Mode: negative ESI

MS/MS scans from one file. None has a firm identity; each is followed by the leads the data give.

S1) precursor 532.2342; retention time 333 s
strong (>30%): 463.164 [C26H25NO7-•] 286.072 [C15H12NO5-] 532.235 [C31H34NO7- precursor]
medium (5-30%): 202.079 177.092 [C11H13O2-] 352.119 [C20H18NO5-] 175.027 [C9H5NO3-•] 464.166
Likely formula C31H35NO7 ([M-H]-, ion C31H34NO7-).

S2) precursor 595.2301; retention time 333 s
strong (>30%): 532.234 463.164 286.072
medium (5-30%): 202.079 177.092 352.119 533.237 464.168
Tentative formulas, best first: C31H35N2O10- 0.52. Top candidate: [M-H]- of C31H36N2O10. If C31H35N2O10-: fragments: 352.119 C20H18NO5-, 286.072 C15H12NO5-, 177.092 C11H13O2-. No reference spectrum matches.

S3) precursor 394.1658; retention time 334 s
strong (>30%): 394.166 [C23H24NO5- precursor]
medium (5-30%): 310.072 [C17H12NO5- (C6H12 lost)] 379.143 [C22H21NO5-•] 336.125 174.056 [C10H8NO2-] 202.079 336.086 362.140 [C22H20NO4- (CH4O lost)] 350.140 [C21H20NO4- (C2H4O lost)]
weak (<5%): 351.148 [C21H21NO4-•] 334.146 [C21H20NO3- (C2H4O2 lost)] 267.054 [C15H9NO4-•] 282.078 352.155 [C21H22NO4- (C2H2O lost)]
Ion formula probably C23H24NO5-.

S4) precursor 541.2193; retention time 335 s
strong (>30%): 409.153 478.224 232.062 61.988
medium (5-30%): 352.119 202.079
Tentative formulas, best first: C28H33N2O9- 0.72. If C28H33N2O9-: main product ions: 352.119 C20H18NO5-, 232.062 C12H10NO4-. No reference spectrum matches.

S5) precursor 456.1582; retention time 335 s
strong (>30%): 377.176 [C24H25O4- (CH2ClNO lost)] 351.111 [C20H17NO5-•]
medium (5-30%): 122.037 [C4H9ClNO-] 202.079 175.027 [C9H5NO3-•] 319.097 [C20H15O4-] 123.045 [C7H7O2-] 322.121 [C17H21ClNO3-] 420.182 [C25H26NO5- (HCl lost)] 334.109 [C20H16NO4-]
Likely formula C25H27NO5 ([M+Cl]-, ion C25H27ClNO5-). Another ion of the same compound would help confirm this.

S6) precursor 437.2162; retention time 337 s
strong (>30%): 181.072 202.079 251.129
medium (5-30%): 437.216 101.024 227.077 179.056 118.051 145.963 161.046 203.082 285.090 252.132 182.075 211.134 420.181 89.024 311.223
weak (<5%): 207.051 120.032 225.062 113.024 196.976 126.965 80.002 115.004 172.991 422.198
Likely formula C26H31NO5 ([M-H]-, ion C26H30NO5-). The selected precursor is its M+1 isotope peak.

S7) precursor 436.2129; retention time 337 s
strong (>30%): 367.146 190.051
Ion formula probably C26H30NO5-. Another ion of the same compound would help confirm this.

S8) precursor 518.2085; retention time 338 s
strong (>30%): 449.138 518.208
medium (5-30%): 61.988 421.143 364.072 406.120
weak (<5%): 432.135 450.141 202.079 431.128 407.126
Tentative formulas, best first: C23H38NO8P2- 0.48; C32H28N3O4- 0.47. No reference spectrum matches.

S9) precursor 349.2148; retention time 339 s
strong (>30%): 313.239 [C18H33O4- (HCl lost)]
medium (5-30%): 202.079
Ion formula probably C18H34ClO4-.

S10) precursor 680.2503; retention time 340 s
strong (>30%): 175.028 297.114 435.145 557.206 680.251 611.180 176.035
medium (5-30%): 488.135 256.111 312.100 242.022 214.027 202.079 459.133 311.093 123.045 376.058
Tentative formulas, best first: C39H38NO10- 0.68. Top candidate: [M-H]- of C39H39NO10. If C39H38NO10-: peaks explained: 488.135 C27H22NO8-, 435.145 C25H23O7-, 311.093 C18H15O5-, 297.114 C18H17O4-, 176.035 C9H6NO3-, 123.045 C7H7O2-. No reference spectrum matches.

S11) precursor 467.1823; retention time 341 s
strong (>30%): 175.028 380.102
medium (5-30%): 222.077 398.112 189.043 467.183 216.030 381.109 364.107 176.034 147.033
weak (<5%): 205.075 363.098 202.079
Tentative formulas, best first: C25H27N2O7- 0.86. Top candidate: [M-H]- of C25H28N2O7. If C25H27N2O7-: peaks explained: 381.109 C20H17N2O6-, 222.077 C11H12NO4-, 216.030 C11H6NO4-. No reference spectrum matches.

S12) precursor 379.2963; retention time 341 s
strong (>30%): 379.297 [C22H39N2O3- precursor] 317.296 [C21H37N2- (CH2O3 lost)]
medium (5-30%): 335.271 [C20H35N2O2- (C2H4O lost)] 277.265 [C18H33N2-]
Likely formula C22H40N2O3 ([M-H]-, ion C22H39N2O3-).
Candidates for C22H40N2O3 [M-H]-, with the chance of each: CCCCCCCCCCCCCCCc1nccn1C(C(=O)O)C(C)O (in silico), p=0.15; none of these, p=0.85

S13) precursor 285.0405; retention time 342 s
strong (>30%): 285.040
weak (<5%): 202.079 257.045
The ion is C15H9O6-.

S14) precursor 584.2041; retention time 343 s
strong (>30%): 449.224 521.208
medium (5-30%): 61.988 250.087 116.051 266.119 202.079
Fragments with one fitting formula: 116.051 C8H6N-. Tentative formulas, best first: C32H30N3O8- 0.21. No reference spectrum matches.

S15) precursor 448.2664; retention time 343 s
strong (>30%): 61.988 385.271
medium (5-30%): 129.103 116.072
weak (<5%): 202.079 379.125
Tentative formulas, best first: C20H38N3O8- 0.70. If C20H38N3O8-: main product ions: 129.103 C6H13N2O-, 116.072 C5H10NO2-. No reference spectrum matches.

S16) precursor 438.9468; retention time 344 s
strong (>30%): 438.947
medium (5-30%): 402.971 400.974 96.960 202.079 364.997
Reads as inorganic or metal-containing ion.

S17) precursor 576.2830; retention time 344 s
strong (>30%): 576.283 [C31H38N5O6- precursor] 530.277 [C30H36N5O4- (CH2O2 lost)] 531.281
medium (5-30%): 532.284
Ion formula probably C31H38N5O6-.

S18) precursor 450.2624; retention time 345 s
strong (>30%): 253.217 [C16H29O2-] 450.262 [C21H41NO7P- precursor]
medium (5-30%): 202.079
A weak lead: LPE 16:1, C21H42NO7P, [M-H]-.

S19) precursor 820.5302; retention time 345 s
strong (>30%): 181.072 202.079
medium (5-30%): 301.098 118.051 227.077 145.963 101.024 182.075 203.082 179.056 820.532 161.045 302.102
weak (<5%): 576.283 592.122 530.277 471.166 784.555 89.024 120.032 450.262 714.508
Fragments with one fitting formula: 161.045 C6H9O5-, 118.051 C4H8NO3-, 101.024 C4H5O3-. Formula: undetermined. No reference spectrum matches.
